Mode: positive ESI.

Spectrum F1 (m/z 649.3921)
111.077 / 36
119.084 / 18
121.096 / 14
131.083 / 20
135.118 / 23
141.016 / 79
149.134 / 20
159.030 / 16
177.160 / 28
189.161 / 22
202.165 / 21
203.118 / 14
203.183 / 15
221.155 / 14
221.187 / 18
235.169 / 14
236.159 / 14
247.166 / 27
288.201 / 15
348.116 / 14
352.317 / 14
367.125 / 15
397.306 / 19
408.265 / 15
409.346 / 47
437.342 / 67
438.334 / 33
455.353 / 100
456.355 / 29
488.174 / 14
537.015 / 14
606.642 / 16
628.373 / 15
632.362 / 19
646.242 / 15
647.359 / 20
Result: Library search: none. Ranked ion formulas (unconfirmed): C35H54N4NaO6+ 0.08. Low-mass fragments fit 121.096 C4H13N2O2+. tR 6.0 min.

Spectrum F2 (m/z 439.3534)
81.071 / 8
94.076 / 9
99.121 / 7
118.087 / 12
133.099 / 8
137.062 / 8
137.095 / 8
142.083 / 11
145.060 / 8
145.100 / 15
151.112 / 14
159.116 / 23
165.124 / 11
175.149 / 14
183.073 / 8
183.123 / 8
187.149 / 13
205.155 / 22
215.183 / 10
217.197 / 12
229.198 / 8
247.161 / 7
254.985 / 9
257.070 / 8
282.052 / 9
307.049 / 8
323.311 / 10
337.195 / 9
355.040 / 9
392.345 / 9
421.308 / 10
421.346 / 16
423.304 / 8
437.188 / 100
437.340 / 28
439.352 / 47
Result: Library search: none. No confident formula. Low-mass fragments fit 159.116 C12H15+, 145.100 C11H13+, 145.060 C5H9N2O3+. tR 6.4 min.

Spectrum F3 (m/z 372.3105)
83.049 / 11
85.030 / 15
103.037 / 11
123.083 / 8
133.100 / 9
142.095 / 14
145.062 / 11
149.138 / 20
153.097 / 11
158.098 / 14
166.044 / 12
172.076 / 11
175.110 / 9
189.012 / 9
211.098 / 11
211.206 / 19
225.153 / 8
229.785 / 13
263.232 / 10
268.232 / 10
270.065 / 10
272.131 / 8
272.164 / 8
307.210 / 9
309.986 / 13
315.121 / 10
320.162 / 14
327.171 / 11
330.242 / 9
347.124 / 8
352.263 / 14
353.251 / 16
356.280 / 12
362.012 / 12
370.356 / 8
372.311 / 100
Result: The ion is C21H42NO4+. A better scan would help confirm this. Much of the strong signal is not assigned to this ion. tR 7.1 min.

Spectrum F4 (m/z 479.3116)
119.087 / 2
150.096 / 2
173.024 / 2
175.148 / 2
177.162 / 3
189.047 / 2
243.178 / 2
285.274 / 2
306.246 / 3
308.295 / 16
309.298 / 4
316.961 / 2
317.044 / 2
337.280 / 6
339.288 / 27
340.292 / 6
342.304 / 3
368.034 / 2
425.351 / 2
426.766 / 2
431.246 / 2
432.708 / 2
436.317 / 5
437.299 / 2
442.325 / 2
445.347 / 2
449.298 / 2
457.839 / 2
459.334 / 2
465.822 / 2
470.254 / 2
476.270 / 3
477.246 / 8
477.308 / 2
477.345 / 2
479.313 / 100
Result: The ion is C29H44NaO4+. This ion alone may not settle the call. tR 7.6 min.

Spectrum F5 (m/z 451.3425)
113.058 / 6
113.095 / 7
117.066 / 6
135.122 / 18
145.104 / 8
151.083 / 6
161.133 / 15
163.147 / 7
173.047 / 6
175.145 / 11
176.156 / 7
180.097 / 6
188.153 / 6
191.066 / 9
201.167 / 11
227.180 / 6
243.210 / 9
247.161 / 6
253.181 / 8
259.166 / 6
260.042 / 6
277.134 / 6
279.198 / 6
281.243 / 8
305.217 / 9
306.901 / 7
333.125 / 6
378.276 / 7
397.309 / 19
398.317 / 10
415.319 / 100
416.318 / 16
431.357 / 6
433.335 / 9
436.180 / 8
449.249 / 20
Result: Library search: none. Ranked ion formulas (unconfirmed): C27H47O5+ 0.39. Low-mass fragments fit 117.066 C4H9N2O2+. tR 6.6 min.

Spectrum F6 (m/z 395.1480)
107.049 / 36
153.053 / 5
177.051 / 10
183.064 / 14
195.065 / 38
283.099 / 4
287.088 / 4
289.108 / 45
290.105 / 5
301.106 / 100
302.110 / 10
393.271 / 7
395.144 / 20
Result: Ion formula probably C23H23O6+. A better scan would help confirm this. tR 6.5 min.
Ranked candidates for C23H22O6 [M+H]+: COc1cc(O)c(Cc2ccccc2O)c(O)c1C(=O)CCc1ccc(O)cc1, p=0.11; something else, p=0.89
Peaks: 107.049 C7H7O+; 183.064 C9H11O4+; 195.065 C10H11O4+; 301.106 C17H17O5+ (loss of C6H6O); 395.144 C23H23O6+ precursor

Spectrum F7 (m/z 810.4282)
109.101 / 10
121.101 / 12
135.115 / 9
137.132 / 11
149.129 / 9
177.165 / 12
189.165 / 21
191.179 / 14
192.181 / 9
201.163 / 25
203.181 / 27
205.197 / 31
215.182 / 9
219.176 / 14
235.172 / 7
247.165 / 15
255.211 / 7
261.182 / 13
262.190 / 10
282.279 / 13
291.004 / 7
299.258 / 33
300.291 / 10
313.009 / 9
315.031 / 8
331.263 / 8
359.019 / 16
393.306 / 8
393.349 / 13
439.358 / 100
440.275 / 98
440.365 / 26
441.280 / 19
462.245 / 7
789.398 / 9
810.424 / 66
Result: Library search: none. No confident formula. Low-mass fragments fit 137.132 C10H17+, 121.101 C9H13+, 109.101 C8H13+. tR 6.9 min.

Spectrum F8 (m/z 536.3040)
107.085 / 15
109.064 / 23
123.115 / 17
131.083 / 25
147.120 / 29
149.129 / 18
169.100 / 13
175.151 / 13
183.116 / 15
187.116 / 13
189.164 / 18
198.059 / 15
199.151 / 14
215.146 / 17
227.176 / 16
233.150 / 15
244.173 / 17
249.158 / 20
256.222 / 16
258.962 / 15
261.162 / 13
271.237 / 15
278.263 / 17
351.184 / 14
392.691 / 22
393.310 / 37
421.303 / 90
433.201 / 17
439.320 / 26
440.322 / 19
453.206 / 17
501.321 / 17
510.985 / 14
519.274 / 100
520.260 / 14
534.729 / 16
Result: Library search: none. No confident formula. Low-mass fragments fit 109.064 C7H9O+, 107.085 C8H11+. tR 6.3 min.

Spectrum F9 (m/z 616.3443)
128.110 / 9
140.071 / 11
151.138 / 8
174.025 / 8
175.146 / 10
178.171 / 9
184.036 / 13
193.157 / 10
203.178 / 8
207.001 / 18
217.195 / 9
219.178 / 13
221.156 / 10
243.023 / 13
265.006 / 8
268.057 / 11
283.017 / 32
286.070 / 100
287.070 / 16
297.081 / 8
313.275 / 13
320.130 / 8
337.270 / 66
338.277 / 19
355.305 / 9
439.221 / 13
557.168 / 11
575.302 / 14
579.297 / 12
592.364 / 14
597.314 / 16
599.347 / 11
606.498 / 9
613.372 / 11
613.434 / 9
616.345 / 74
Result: Ion formula probably C27H55NO12P+. A better scan would help confirm this. tR 7.1 min.

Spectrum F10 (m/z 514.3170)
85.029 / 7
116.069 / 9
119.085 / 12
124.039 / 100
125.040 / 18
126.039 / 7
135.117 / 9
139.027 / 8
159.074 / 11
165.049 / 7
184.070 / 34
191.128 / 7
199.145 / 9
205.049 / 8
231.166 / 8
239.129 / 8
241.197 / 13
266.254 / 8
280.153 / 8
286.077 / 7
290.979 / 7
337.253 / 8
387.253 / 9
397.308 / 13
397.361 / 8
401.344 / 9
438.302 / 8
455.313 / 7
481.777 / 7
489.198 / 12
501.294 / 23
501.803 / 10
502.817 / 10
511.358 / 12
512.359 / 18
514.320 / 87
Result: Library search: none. No confident formula. Low-mass fragments fit 135.117 C10H15+, 124.039 C6H6NO2+. tR 6.7 min.

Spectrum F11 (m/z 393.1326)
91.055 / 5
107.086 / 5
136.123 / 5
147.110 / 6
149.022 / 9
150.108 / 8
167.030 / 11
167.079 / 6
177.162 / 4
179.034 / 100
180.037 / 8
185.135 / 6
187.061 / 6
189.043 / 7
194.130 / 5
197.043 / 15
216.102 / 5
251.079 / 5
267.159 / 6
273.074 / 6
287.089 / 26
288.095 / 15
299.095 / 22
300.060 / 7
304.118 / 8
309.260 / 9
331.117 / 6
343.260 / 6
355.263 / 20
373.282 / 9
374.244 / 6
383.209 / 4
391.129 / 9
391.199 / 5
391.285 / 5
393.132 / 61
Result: Ion C23H21O6+, likely [M+H]+ of C23H20O6; structure open. tR 6.2 min.

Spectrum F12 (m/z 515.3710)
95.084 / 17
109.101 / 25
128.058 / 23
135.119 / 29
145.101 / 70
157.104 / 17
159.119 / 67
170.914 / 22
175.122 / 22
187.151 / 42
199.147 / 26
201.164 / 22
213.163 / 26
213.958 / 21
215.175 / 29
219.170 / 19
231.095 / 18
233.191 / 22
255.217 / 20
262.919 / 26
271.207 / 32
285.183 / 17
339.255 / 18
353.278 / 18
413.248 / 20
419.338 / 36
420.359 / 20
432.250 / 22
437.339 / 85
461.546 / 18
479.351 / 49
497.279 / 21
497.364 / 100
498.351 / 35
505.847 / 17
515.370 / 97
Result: Ion formula probably C32H51O5+. tR 6.6 min.

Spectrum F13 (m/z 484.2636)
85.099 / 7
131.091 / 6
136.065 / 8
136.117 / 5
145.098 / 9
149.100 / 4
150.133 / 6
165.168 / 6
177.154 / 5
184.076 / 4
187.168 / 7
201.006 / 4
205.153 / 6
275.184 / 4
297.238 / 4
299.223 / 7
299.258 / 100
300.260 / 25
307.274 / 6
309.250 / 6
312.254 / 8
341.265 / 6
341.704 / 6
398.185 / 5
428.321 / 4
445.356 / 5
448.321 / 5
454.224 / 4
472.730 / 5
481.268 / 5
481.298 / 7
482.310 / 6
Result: The ion is C21H43NO9P+. A better scan would help confirm this. tR 6.7 min.
Peaks: 184.076 C12H10NO+; 187.168 C11H23O2+; 275.184 C14H27O5+; 299.258 C18H35O3+ (loss of C3H8NO6P); 312.254 C18H34NO3+ (loss of C3H9O6P)

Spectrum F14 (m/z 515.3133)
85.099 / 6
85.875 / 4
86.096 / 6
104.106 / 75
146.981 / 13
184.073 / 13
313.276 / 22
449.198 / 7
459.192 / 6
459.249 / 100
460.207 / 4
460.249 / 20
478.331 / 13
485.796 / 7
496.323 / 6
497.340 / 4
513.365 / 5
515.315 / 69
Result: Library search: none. No confident formula. Low-mass fragments fit 104.106 C5H14NO+, 86.096 C5H12N+. Often a marker: 104.106 (choline); isomers are possible. tR 7.5 min.

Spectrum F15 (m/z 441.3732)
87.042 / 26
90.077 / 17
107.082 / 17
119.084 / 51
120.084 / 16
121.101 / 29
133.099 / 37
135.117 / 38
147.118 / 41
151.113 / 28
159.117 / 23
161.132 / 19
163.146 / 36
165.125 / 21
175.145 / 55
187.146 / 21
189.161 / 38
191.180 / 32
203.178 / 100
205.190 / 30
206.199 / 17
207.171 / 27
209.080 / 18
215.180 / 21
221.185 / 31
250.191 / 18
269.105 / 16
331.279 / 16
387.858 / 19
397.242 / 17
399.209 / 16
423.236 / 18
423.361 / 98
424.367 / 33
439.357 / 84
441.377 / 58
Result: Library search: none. Ranked ion formulas (unconfirmed): C30H49O2+ 0.70. Assuming C30H49O2+: assigned ions: 423.361 C30H47O+, 215.180 C16H23+, 203.178 C15H23+, 191.180 C14H23+, 161.132 C12H17+, 159.117 C12H15+, 135.117 C10H15+, 121.101 C9H13+. Mass differences fit H2O to 423.361. tR 6.1 min.

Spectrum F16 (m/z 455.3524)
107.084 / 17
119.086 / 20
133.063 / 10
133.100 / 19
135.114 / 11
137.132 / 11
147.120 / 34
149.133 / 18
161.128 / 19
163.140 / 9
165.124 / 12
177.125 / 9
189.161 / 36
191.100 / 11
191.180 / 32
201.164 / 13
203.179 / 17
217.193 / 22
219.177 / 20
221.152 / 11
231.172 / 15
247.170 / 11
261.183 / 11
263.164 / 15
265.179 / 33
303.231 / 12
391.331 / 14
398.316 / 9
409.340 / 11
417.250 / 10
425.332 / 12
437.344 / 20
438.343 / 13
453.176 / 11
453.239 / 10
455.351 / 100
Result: Ion C30H47O3+, likely [M+H]+ of C30H46O3; structure open. tR 6.5 min.

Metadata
Sample origin: Mus musculus
MS platform: maXis
Data set: CalTech murine model autism study
